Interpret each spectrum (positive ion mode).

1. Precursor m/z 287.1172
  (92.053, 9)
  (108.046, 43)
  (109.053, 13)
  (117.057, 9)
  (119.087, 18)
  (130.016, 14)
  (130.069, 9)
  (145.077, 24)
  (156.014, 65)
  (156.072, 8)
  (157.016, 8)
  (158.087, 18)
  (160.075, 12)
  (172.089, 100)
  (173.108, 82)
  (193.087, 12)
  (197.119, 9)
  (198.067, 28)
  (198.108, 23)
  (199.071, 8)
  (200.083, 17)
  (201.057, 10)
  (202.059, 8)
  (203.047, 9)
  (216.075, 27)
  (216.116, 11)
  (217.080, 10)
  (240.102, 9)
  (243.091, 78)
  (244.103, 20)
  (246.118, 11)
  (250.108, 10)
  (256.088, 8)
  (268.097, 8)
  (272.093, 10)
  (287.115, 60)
Tentatively 10-(2-hydroxyethyl)-7,8-dimethylbenzo[g]pteridine-2,4-dione, Cc1cc2nc3c(=O)[nH]c(=O)nc-3n(CCO)c2cc1C (C14H14N4O3, [M+H]+). Estimated probability 0.53. It comes off at 3.5 min.
Candidates for C14H14N4O3 [M+H]+, with the chance of each: 10-(2-hydroxyethyl)-7,8-dimethylbenzo[g]pteridine-2,4-dione, Cc1cc2nc3c(=O)[nH]c(=O)nc-3n(CCO)c2cc1C 0.53 | something else 0.47
Peak assignments: 287.115 C14H15N4O3+ precursor | 216.075 C11H10N3O2+ | 203.047 C10H7N2O3+ | 202.059 C10H8N3O2+ | 201.057 C12H9O3+ | 198.067 C11H8N3O+ | 193.087 C11H13O3+ | 173.108 C11H13N2+ | 160.075 C10H10NO+ | 145.077 C9H9N2+ | 119.087 C9H11+ | 108.046 C6H6NO+

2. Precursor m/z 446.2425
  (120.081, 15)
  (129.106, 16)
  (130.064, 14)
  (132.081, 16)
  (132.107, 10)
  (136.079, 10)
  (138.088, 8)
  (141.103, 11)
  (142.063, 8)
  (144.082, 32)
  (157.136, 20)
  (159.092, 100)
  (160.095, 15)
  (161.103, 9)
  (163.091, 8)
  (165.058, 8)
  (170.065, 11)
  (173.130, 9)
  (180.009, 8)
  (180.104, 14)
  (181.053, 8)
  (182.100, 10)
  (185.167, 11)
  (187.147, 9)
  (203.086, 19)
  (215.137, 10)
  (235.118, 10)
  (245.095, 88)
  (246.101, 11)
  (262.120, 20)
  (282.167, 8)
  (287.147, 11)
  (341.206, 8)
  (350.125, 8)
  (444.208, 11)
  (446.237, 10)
C22H32N5O5+; most likely C22H31N5O5 as [M+H]+. No structure assigned. A better scan would help confirm this. Estimated probability 0.79. It comes off at 4.0 min.
Peak assignments: 446.237 C22H32N5O5+ precursor | 341.206 C17H29N2O5+ | 282.167 C15H24NO4+ | 262.120 C13H16N3O3+ | 235.118 C11H15N4O2+ | 203.086 C16H11+ | 187.147 C14H19+ | 180.104 C10H14NO2+ | 173.130 C8H17N2O2+ | 161.103 C5H13N4O2+ | 159.092 C10H11N2+ | 144.082 C10H10N+ | 142.063 C10H8N+ | 141.103 C7H13N2O+ | 138.088 C3H12N3O3+ | 132.081 C9H10N+ | 130.064 C9H8N+ | 120.081 C8H10N+

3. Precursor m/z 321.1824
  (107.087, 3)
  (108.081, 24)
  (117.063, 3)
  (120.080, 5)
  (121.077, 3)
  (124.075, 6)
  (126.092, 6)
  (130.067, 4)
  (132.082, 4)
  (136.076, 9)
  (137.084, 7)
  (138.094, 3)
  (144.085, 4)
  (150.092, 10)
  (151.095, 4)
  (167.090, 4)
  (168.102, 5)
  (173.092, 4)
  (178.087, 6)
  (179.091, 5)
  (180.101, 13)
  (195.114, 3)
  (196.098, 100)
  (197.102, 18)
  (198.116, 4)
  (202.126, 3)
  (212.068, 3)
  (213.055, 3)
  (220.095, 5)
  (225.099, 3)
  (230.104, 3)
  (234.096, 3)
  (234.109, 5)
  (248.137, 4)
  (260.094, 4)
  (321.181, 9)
Ion formula probably C17H25N2O4+. The call may need more than this one scan. Estimated probability 0.61. It comes off at 4.3 min.
Peak assignments: 321.181 C17H25N2O4+ precursor | 220.095 C12H14NO3+ | 196.098 C10H14NO3+ | 180.101 C10H14NO2+ | 178.087 C10H12NO2+ | 168.102 C9H14NO2+ | 150.092 C9H12NO+ | 136.076 C8H10NO+ | 132.082 C9H10N+ | 126.092 C7H12NO+ | 124.075 C7H10NO+ | 120.080 C8H10N+ | 108.081 C7H10N+

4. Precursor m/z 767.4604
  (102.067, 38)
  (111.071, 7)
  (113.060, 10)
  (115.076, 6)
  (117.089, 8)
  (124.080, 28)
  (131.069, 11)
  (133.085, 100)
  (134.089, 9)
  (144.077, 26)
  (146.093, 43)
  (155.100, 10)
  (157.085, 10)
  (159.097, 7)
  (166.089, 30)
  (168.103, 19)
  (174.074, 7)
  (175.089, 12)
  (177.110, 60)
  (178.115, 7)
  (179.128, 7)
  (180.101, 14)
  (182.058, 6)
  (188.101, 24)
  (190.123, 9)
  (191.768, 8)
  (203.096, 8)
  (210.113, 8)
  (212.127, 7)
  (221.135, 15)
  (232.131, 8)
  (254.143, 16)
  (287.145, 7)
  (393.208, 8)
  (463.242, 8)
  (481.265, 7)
Likely HO-PEG17-OH, OCCOCCOCCOCCOCCOCCOCCOCCOCCOCCOCCOCCOCCOCCOCCOCCOCCO or a close isomer (C34H70O18, [M+H]+). Estimated probability 0.72. It comes off at 6.9 min.
Candidates for C34H70O18 [M+H]+, with the chance of each: HO-PEG17-OH, OCCOCCOCCOCCOCCOCCOCCOCCOCCOCCOCCOCCOCCOCCOCCOCCOCCO 0.38 | something else 0.62
Peak assignments: 463.242 C18H39O13+ | 287.145 C21H19O+ | 179.128 C8H19O4+ | 177.110 C8H17O4+ | 157.085 C8H13O3+ | 133.085 C6H13O3+ | 131.069 C6H11O3+ | 115.076 C6H11O2+ | 113.060 C6H9O2+

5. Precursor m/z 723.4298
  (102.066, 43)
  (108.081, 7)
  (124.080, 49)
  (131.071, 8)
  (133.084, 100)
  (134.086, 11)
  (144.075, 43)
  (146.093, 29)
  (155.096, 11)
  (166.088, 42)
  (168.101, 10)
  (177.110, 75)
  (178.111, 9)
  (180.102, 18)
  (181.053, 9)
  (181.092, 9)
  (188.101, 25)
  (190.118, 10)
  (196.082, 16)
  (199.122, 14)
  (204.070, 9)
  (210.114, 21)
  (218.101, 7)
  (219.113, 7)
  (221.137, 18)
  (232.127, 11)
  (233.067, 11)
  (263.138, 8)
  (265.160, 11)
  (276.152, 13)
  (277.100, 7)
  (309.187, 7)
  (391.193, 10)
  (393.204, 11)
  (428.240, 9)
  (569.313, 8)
Ion formula probably C32H67O17+. A better scan would help confirm this. Some main peaks are unassigned, so the spectrum may be mixed. It comes off at 6.9 min.

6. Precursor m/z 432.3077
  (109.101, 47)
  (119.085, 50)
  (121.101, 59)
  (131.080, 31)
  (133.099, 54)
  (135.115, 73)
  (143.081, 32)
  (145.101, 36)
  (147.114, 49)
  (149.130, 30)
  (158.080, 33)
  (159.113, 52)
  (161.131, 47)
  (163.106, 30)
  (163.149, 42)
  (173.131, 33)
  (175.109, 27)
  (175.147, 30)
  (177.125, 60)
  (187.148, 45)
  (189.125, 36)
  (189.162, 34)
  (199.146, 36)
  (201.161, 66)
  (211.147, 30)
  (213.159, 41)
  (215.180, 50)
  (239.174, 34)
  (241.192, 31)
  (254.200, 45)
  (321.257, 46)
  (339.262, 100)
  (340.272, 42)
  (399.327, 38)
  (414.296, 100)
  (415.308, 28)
Composition C26H42NO4+; not identified further. Estimated probability 0.99. It comes off at 7.3 min.
Peak assignments: 414.296 C26H40NO3+ | 321.257 C24H33+ | 215.180 C16H23+ | 211.147 C16H19+ | 201.161 C15H21+ | 199.146 C15H19+ | 189.162 C14H21+ | 189.125 C13H17O+ | 187.148 C14H19+ | 175.147 C13H19+ | 173.131 C13H17+ | 163.149 C12H19+ | 161.131 C12H17+ | 158.080 C7H12NO3+ | 145.101 C11H13+ | 135.115 C10H15+ | 121.101 C9H13+ | 119.085 C9H11+ | 109.101 C8H13+

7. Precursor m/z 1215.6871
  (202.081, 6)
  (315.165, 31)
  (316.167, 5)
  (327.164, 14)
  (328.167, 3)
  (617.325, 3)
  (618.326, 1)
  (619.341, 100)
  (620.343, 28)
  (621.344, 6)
Ion formula probably C66H96N8NaO12+. This ion alone may not settle the call. Some main peaks are unassigned, so the spectrum may be mixed. It comes off at 7.5 min.

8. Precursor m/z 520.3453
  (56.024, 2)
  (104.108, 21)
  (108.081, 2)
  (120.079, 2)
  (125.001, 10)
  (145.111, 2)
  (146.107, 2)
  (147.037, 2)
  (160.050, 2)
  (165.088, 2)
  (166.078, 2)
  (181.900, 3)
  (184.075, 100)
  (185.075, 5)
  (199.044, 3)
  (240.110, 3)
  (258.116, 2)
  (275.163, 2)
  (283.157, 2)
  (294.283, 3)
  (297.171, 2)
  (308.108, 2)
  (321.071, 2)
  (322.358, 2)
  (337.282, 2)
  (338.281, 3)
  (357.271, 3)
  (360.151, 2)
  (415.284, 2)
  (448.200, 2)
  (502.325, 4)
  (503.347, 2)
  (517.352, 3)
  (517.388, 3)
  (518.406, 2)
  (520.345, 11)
C26H51NO7P+; most likely C26H50NO7P as [M+H]+. No structure assigned. Estimated probability 0.93. It comes off at 8.9 min.
Peak assignments: 520.345 C26H51NO7P+ precursor | 125.001 C2H6O4P+ | 104.108 C5H14NO+

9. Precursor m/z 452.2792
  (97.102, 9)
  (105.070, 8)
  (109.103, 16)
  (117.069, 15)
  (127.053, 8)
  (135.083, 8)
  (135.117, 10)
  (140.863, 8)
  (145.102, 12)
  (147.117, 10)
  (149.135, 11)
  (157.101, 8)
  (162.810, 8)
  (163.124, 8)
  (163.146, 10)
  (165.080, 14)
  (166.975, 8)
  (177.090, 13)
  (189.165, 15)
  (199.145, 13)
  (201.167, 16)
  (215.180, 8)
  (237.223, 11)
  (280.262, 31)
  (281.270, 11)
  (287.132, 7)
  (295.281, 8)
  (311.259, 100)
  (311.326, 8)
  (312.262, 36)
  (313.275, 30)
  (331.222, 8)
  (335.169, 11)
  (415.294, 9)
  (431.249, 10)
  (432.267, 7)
Tentatively the lipid LPE 16:1 (C21H42NO7P, [M+H]+). Estimated probability 0.56. It comes off at 8.9 min.
Peak assignments: 313.275 C19H37O3+ | 311.259 C19H35O3+ | 280.262 C18H34NO+ | 237.223 C16H29O+ | 215.180 C16H23+ | 189.165 C14H21+ | 177.090 C11H13O2+ | 166.975 C3H4O6P+ | 157.101 C12H13+ | 147.117 C11H15+ | 145.102 C11H13+ | 135.117 C10H15+ | 117.069 C9H9+ | 109.103 C8H13+ | 105.070 C8H9+ | 97.102 C7H13+

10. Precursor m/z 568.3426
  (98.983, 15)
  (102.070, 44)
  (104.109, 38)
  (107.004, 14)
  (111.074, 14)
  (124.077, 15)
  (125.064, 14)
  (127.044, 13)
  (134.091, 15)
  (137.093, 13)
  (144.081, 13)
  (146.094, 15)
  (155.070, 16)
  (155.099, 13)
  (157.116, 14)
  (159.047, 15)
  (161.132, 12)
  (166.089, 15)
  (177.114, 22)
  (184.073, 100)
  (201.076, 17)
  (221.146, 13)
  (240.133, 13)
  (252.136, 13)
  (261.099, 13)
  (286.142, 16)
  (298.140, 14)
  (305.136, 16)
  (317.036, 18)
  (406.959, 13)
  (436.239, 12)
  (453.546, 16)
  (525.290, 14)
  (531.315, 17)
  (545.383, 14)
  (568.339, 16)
Tentatively the lipid LPC 22:6 (C30H50NO7P, [M+H]+). Estimated probability 0.59. It comes off at 8.9 min.
Peak assignments: 568.339 C30H51NO7P+ precursor | 298.140 C11H25NO6P+ | 184.073 C5H15NO4P+ | 161.132 C12H17+ | 155.070 C8H11O3+ | 144.081 C10H10N+ | 124.077 C7H10NO+ | 104.109 C5H14NO+ | 98.983 H4O4P+

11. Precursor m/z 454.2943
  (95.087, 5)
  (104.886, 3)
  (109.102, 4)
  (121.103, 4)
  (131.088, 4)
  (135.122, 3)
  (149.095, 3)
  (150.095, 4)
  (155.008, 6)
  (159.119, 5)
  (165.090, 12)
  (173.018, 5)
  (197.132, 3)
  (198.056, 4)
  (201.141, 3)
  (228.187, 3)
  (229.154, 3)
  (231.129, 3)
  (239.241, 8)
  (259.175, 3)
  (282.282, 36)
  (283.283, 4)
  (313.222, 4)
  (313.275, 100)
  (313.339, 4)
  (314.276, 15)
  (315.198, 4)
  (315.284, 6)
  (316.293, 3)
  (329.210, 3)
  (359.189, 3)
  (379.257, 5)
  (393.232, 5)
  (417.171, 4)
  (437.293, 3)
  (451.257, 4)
Probably LPE 16:0, C21H44NO7P, as [M+H]+. Estimated probability 0.78. It comes off at 9.1 min.
Peak assignments: 313.275 C19H37O3+ | 282.282 C18H36NO+ | 165.090 C10H13O2+ | 109.102 C8H13+ | 95.087 C7H11+

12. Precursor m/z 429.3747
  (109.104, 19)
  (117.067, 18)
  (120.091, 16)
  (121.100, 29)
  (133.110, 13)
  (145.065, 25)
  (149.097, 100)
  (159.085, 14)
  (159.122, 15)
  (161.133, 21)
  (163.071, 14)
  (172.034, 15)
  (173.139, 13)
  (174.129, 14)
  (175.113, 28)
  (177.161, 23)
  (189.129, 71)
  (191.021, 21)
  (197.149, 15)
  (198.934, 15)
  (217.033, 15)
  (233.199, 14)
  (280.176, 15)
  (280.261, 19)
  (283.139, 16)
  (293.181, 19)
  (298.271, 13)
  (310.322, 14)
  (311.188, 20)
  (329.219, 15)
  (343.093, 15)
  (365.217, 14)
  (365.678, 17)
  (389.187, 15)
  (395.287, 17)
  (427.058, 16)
Ion formula probably C29H49O2+. A better scan would help confirm this. Some main peaks are unassigned, so the spectrum may be mixed. It comes off at 9.2 min.

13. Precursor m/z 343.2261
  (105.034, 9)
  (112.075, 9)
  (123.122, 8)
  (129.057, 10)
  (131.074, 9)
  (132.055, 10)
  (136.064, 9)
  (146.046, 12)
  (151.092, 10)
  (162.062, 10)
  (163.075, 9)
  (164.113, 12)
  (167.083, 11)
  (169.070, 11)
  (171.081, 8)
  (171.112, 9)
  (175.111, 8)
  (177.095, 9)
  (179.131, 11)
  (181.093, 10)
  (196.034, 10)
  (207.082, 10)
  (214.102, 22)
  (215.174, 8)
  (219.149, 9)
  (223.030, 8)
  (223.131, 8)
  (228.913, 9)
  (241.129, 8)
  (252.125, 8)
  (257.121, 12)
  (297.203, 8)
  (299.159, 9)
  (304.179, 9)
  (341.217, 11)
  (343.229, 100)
Ion formula probably C22H31O3+. A better scan would help confirm this. Some main peaks are unassigned, so the spectrum may be mixed. It comes off at 9.3 min.

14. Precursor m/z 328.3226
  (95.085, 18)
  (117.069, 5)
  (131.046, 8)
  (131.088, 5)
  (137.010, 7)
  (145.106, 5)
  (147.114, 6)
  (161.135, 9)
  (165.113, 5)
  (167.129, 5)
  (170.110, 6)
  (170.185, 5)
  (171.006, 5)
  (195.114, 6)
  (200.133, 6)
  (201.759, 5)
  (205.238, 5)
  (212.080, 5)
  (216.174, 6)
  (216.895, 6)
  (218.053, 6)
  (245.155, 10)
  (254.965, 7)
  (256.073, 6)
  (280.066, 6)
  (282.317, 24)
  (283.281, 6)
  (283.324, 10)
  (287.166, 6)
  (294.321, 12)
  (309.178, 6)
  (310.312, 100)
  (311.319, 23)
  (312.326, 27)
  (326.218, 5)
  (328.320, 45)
Ion formula probably C20H42NO2+. Estimated probability 0.82. It comes off at 9.4 min.
Peak assignments: 328.320 C20H42NO2+ precursor | 310.312 C20H40NO+ | 282.317 C19H40N+ | 95.085 C7H11+

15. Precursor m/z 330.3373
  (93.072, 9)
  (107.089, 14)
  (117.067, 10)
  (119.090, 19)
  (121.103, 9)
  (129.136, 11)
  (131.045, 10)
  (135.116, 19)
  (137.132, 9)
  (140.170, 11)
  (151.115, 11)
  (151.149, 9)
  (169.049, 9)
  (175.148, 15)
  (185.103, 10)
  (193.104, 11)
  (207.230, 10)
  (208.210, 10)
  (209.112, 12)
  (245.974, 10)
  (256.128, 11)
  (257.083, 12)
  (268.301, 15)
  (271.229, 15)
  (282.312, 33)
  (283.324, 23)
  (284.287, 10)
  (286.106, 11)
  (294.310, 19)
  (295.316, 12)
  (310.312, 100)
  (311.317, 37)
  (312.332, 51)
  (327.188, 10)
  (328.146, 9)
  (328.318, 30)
Ion formula probably C20H44NO2+. It comes off at 9.5 min.

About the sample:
Sample origin: Homo sapiens
Instrument: maXis
Study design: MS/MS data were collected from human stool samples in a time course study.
Material: stool
Method: maXis instrument, MS/MS
Project: Human Stool Study from Human Stool
